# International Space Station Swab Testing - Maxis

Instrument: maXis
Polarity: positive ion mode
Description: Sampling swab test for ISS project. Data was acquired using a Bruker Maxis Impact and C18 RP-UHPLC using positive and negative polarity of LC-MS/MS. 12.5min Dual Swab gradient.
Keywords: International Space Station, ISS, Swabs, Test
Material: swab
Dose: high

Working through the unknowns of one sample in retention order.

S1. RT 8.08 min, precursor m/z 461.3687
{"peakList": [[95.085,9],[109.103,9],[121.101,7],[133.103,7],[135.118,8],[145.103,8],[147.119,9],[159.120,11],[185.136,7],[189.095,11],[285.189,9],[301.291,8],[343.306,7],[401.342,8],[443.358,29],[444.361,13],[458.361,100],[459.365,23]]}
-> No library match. No confident formula. Neutral losses: H2O to 443.358. By mass alone: 135.118 C10H15+, 109.103 C8H13+.

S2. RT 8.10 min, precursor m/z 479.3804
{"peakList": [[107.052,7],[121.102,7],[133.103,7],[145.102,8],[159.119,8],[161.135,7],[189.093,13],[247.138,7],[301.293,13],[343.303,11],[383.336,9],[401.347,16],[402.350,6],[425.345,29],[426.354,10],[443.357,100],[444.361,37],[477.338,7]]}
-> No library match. No confident formula. Neutral losses: 2 H2O to 443.357.

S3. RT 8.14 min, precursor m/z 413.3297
{"peakList": [[105.071,6,"C8H9+"],[109.105,4],[123.118,3,"C9H15+"],[133.103,5,"C10H13+"],[135.119,6,"C10H15+"],[145.103,8,"C11H13+"],[147.119,4,"C11H15+"],[157.103,5,"C12H13+"],[159.119,10,"C12H15+"],[169.103,3,"C13H13+"],[171.119,3,"C13H15+"],[175.115,5],[211.146,5],[213.165,3,"C16H21+"],[253.197,4],[393.355,4],[411.364,7],[413.329,100,"C24H45O5+ (precursor)"]]}
-> Tentative composition C24H45O5+. The call may need more than this one scan. Confidence 0.60.

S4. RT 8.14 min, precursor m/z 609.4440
{"peakList": [[145.103,9,"C11H13+"],[147.119,7,"C11H15+"],[157.103,9,"C12H13+"],[159.118,17,"C12H15+"],[171.119,8,"C13H15+"],[173.134,10,"C13H17+"],[175.114,8,"C12H15O+"],[185.135,7],[239.183,9,"C18H23+"],[253.199,10,"C19H25+"],[299.279,8],[383.374,15],[393.357,100],[394.359,35],[411.368,100,"C29H47O+ loss of C6H14O7"],[412.370,40],[429.378,21,"C29H49O2+ loss of C6H12O6"],[430.384,9]]}
-> Ion C35H61O8+, likely [M+H]+ of C35H60O8; structure open. Class: Steroids and steroid derivatives. Confidence 0.84.

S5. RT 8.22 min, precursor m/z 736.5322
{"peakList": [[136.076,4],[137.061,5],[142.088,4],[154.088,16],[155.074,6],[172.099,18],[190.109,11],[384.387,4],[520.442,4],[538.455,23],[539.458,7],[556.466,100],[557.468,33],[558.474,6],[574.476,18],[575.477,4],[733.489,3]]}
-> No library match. Ranked ion formulas (unconfirmed): C42H75NO7P+ 0.12. Neutral losses: C6H10O5 to 574.476, C6H12O6 to 556.466.

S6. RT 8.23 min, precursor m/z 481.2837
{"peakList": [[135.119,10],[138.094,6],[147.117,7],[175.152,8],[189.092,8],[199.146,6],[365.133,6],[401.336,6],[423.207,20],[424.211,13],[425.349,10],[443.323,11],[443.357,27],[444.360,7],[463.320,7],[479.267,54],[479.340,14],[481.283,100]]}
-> Tentative composition C32H37N2O2+. This scan alone may not settle the call.

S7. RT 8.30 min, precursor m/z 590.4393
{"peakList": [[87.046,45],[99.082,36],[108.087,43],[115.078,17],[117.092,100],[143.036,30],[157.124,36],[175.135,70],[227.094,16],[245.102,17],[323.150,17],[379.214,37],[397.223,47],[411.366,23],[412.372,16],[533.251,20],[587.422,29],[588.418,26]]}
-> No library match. Ranked ion formulas (unconfirmed): C35H60NO6+ 0.26. By mass alone: 157.124 C9H17O2+, 115.078 C6H11O2+, 87.046 C4H7O2+.

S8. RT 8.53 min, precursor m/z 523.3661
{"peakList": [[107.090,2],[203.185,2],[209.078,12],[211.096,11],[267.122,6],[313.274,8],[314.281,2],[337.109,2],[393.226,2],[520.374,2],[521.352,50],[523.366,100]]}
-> Tentative composition C28H52NaO7+.
